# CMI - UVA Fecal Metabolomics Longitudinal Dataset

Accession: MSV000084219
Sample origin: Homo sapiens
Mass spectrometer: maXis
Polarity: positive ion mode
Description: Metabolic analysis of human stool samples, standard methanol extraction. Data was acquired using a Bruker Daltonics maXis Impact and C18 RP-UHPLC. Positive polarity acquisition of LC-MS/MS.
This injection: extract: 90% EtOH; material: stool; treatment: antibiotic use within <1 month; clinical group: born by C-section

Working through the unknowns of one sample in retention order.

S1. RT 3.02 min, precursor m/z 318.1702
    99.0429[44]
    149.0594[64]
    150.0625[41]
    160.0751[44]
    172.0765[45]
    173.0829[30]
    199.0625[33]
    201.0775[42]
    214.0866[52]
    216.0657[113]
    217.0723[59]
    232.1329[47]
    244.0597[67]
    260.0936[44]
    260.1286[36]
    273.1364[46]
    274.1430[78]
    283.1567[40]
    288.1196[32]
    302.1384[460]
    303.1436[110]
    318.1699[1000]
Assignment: Best ion formula, uncertain: C18H24NO4+.
Peak assignments: m/z 99.0429 C5H7O2+ | m/z 149.0594 C9H9O2+ (loss of C9H15NO2) | m/z 160.0751 C10H10NO+ (loss of C8H14O3) | m/z 214.0866 C13H12NO2+ (loss of C5H12O2) | m/z 216.0657 C12H10NO3+ (loss of C6H14O) | m/z 217.0723 C12H11NO3+• | m/z 232.1329 C14H18NO2+ (loss of C4H6O2) | m/z 274.1430 C16H20NO3+ (loss of C2H4O) | m/z 302.1384 C17H20NO4+ (loss of CH4) | m/z 318.1699 C18H24NO4+ (precursor)

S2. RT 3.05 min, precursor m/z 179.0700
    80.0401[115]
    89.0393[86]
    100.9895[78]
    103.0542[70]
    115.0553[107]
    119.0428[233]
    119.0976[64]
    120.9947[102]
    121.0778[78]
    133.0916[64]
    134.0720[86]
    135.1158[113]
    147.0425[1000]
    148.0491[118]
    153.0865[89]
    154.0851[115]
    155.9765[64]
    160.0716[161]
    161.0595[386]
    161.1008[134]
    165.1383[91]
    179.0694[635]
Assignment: Ion C10H11O3+, likely [M+H]+ of C10H10O3; structure open. Much of the strong signal is not assigned to this ion.

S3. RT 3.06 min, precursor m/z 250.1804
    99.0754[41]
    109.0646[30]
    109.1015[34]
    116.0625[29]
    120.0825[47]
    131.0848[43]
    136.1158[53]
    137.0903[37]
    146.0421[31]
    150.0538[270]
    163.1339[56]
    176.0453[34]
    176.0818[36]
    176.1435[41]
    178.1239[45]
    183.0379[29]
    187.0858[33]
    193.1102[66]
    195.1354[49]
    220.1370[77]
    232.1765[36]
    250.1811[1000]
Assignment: Low-mass fragments fit 131.0848 C10H11+, 109.1015 C8H13+, 109.0646 C7H9O+.

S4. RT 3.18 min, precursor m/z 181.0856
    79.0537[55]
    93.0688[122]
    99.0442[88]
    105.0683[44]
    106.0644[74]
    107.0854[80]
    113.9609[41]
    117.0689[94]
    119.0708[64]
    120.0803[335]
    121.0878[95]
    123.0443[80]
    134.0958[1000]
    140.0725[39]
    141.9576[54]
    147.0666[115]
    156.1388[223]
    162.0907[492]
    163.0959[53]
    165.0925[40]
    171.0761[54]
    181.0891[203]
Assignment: Low-mass fragments fit 123.0443 C7H7O2+, 120.0803 C8H10N+, 107.0854 C8H11+, 106.0644 C7H8N+, 99.0442 C5H7O2+, 79.0537 C6H7+.

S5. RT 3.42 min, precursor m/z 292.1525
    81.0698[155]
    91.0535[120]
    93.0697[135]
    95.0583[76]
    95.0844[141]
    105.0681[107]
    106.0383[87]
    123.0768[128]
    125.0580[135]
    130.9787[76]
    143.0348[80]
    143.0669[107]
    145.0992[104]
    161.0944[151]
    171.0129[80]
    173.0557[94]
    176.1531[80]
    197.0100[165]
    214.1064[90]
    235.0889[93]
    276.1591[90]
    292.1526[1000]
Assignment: Best ion formula, uncertain: C14H23NNaO4+. Another ion of the same compound would help confirm this.

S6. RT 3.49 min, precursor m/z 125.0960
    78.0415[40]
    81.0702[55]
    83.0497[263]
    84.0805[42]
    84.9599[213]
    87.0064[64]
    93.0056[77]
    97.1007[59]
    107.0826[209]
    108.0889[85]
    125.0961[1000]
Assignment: Mass differences fit CO to 97.1007, C3H6 to 83.0497. Low-mass fragments fit 97.1007 C7H13+, 84.0805 C5H10N+, 81.0702 C6H9+.

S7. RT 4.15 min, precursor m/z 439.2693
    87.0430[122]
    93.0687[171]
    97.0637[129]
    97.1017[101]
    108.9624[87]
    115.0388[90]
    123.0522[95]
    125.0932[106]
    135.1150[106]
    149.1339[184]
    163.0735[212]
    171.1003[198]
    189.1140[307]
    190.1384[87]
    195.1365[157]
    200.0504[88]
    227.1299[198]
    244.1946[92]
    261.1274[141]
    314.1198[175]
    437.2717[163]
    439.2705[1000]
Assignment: Low-mass fragments fit 115.0388 C5H7O3+.

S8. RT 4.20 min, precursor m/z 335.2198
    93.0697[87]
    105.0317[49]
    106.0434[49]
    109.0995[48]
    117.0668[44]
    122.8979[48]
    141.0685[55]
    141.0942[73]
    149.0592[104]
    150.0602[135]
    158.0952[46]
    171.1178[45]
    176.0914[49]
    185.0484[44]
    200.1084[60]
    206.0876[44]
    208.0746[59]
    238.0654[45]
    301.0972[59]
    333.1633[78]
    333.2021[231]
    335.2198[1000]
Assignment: Best ion formula, uncertain: C18H32NaO4+.
